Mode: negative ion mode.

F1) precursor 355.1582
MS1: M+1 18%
SMALL PEAKS | 76.117	126.113	147.557
BIG PEAKS | 183.013 [C8H7O3S-]	355.158 [C18H27O5S- precursor]
Annotation: Likely formula C18H28O5S ([M-H]-, ion C18H27O5S-). A better scan would help confirm this. (p = 0.76). RT 11.4 min. Energy setting: 40.
Chance of each structure for C18H28O5S [M-H]-: CCC(CCCCCCCCC(=O)O)c1ccc(S(=O)(=O)O)cc1 (in silico): 0.09; CC(CCCCCCCCCC(=O)O)c1ccc(S(=O)(=O)O)cc1 (in silico): 0.03; none of these: 0.88

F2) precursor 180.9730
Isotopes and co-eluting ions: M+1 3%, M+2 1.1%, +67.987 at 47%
SMALL PEAKS | 53.947	59.013	83.025	84.990 [CF3O- (C2HNaO3 lost)]	89.970	92.994	104.929	136.910	136.983 [C2HF3NaO2- (CO2 lost)]	141.150	160.104
MID-SIZE PEAKS | 86.986 [CHFNaO2- (C2F2O2 lost)]
BIG PEAKS | 68.995 [CF3-]	92.920	112.986 [C2F3O2- (CHNaO2 lost)]
Annotation: Composition C3HF3NaO4-; not identified further. Likely class: Carboxylic acids and derivatives. This ion alone may not settle the call. (p = 0.95). RT 11.4 min. Energy setting: 40.

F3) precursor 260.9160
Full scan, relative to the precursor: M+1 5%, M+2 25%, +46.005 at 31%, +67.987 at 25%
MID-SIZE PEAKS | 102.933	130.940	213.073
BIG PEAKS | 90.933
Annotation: Reads as inorganic or metal-containing ion. (p = 0.80). RT 11.4 min. Energy setting: 40.

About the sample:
Sample origin: Canis lupus familiaris
Mass spectrometer: Thermo Q Exactive Orbitrap
Sample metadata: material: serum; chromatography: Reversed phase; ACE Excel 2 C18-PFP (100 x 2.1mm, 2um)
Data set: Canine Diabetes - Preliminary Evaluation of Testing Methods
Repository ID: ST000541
